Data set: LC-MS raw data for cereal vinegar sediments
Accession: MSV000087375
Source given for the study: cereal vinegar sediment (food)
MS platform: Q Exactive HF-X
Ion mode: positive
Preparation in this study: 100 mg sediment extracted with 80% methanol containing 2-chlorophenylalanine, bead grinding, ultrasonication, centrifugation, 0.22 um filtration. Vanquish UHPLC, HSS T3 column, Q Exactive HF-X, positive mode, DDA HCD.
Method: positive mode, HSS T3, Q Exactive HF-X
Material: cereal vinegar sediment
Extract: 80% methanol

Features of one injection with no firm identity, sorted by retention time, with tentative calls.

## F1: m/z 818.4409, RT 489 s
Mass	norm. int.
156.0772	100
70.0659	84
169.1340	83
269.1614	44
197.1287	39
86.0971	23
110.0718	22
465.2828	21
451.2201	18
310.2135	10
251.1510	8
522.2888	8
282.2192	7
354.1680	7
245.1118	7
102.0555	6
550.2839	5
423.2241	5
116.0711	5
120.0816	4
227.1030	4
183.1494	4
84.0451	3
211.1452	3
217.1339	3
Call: By mass alone: 169.1340 C9H17N2O+, 156.0772 C6H10N3O2+, 110.0718 C5H8N3+, 102.0555 C4H8NO2+, 86.0971 C5H12N+, 70.0659 C4H8N+. Commonly read as 110.0718 (histidine immonium), 86.0971 (leucine or isoleucine immonium), 70.0659 (proline immonium), though other structures fit.

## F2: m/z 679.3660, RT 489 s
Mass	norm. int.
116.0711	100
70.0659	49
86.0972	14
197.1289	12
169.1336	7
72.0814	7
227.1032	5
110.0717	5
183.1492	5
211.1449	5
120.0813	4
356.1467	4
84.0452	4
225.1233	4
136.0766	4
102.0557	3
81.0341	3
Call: Ion formula probably C32H51N6O10+.
Annotated peaks: 70.0659: C4H8N+; 72.0814: C4H10N+; 84.0452: C4H6NO+; 86.0972: C5H12N+; 110.0717: C5H8N3+; 116.0711: C5H10NO2+; 120.0813: C8H10N+; 169.1336: C9H17N2O+; 183.1492: C10H19N2O+; 197.1289: C10H17N2O2+; 211.1449: C11H19N2O2+; 227.1032: C10H15N2O4+; 356.1467: C15H22N3O7+

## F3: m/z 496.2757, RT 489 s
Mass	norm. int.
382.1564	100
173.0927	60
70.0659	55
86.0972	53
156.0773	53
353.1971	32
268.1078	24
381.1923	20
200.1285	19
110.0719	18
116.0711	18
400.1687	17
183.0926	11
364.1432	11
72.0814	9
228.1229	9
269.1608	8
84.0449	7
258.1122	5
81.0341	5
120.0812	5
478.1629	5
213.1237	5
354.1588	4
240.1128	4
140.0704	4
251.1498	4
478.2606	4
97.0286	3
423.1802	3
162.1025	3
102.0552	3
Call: Ion formula probably C23H38N5O7+. This ion alone may not settle the call.
Annotated peaks: 70.0659: C4H8N+; 72.0814: C4H10N+; 81.0341: C5H5O+; 84.0449: C4H6NO+; 86.0972: C5H12N+; 110.0719: C5H8N3+; 116.0711: C5H10NO2+; 120.0812: C8H10N+; 156.0773: C6H10N3O2+; 173.0927: C7H13N2O3+; 183.0926: C12H11N2+; 200.1285: C10H18NO3+; 213.1237: C10H17N2O3+; 269.1608: C11H25O7+; 353.1971: C19H29O6+; 381.1923: C20H29O7+

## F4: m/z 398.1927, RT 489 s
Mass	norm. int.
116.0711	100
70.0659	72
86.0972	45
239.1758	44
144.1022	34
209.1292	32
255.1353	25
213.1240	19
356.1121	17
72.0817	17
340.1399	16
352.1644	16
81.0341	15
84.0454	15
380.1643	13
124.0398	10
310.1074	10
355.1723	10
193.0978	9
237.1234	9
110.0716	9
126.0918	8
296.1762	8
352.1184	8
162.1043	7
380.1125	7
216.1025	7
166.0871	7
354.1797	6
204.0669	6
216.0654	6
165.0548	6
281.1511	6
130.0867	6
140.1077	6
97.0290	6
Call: C18H28N3O7+; most likely C18H27N3O7 as [M+H]+. No structure assigned.
Annotated peaks: 70.0659: C4H8N+; 72.0817: C4H10N+; 81.0341: C5H5O+; 84.0454: C4H6NO+; 86.0972: C5H12N+; 97.0290: C5H5O2+; 110.0716: C5H8N3+; 116.0711: C5H10NO2+; 124.0398: C6H6NO2+; 126.0918: C7H12NO+; 130.0867: C6H12NO2+; 140.1077: C8H14NO+; 144.1022: C7H14NO2+; 165.0548: C9H9O3+; 166.0871: C9H12NO2+; 193.0978: C10H13N2O2+; 204.0669: C11H10NO3+; 209.1292: C11H17N2O2+; 213.1240: C10H17N2O3+; 216.1025: C13H14NO2+; 237.1234: C12H17N2O3+; 239.1758: C13H23N2O2+; 255.1353: C12H19N2O4+; 281.1511: C14H21N2O4+; 340.1399: C16H22NO7+; 352.1644: C17H24N2O6+•

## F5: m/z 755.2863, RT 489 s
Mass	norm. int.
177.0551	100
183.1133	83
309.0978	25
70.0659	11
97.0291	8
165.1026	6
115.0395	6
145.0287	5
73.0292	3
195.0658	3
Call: Tentative formulas, best first: C34H47N2O17+ (98% of fragment height). Assuming C34H47N2O17+: fragment formulas: 309.0978 C15H17O7+, 183.1133 C9H15N2O2+, 177.0551 C10H9O3+, 165.1026 C9H13N2O+, 145.0287 C9H5O2+, 115.0395 C5H7O3+, 97.0291 C5H5O2+, 70.0659 C4H8N+.

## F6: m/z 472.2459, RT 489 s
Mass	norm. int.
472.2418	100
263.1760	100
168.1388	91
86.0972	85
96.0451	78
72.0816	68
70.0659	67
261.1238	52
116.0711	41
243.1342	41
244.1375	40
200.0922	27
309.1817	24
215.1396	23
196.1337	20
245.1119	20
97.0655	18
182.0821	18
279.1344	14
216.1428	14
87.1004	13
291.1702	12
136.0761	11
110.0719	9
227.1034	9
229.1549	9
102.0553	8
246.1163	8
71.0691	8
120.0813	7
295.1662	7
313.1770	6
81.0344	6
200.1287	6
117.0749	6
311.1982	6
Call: Ion formula probably C21H35N4O8+. What was isolated is the M+1 isotope of that ion.

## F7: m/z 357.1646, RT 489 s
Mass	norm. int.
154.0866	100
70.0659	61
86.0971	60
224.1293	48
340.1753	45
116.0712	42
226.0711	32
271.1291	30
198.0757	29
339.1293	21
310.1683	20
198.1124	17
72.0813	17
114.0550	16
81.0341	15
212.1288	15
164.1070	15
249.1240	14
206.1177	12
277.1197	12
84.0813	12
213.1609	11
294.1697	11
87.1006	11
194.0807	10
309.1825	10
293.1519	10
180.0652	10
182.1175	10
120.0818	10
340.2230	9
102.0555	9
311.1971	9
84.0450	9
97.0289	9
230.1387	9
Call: Ion formula probably C16H25N2O7+. A better scan would help confirm this.
Annotated peaks: 70.0659: C4H8N+; 72.0813: C4H10N+; 81.0341: C5H5O+; 84.0450: C4H6NO+; 84.0813: C5H10N+; 86.0971: C5H12N+; 97.0289: C5H5O2+; 102.0555: C4H8NO2+; 114.0550: C5H8NO2+; 116.0712: C5H10NO2+; 120.0818: C8H10N+; 154.0866: C8H12NO2+; 164.1070: C10H14NO+; 182.1175: C10H16NO2+; 198.1124: C10H16NO3+; 206.1177: C12H16NO2+; 212.1288: C11H18NO3+; 213.1609: C11H21N2O2+; 224.1293: C12H18NO3+; 226.0711: C10H12NO5+; 230.1387: C11H20NO4+; 249.1240: C13H17N2O3+; 271.1291: C12H19N2O5+; 277.1197: C14H17N2O4+; 293.1519: C15H21N2O4+

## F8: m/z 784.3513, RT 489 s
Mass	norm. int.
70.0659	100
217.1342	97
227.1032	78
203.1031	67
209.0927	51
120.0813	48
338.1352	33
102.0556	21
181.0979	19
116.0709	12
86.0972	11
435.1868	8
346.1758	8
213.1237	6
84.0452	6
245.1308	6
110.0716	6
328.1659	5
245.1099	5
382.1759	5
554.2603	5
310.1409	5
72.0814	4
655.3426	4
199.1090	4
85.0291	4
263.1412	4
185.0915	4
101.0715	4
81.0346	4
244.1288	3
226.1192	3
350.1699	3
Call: By mass alone: 120.0813 C8H10N+, 116.0709 C5H10NO2+, 110.0716 C5H8N3+, 102.0556 C4H8NO2+, 86.0972 C5H12N+, 84.0452 C4H6NO+, 70.0659 C4H8N+. Commonly read as 120.0813 (phenylalanine immonium), 70.0659 (proline immonium), though other structures fit.
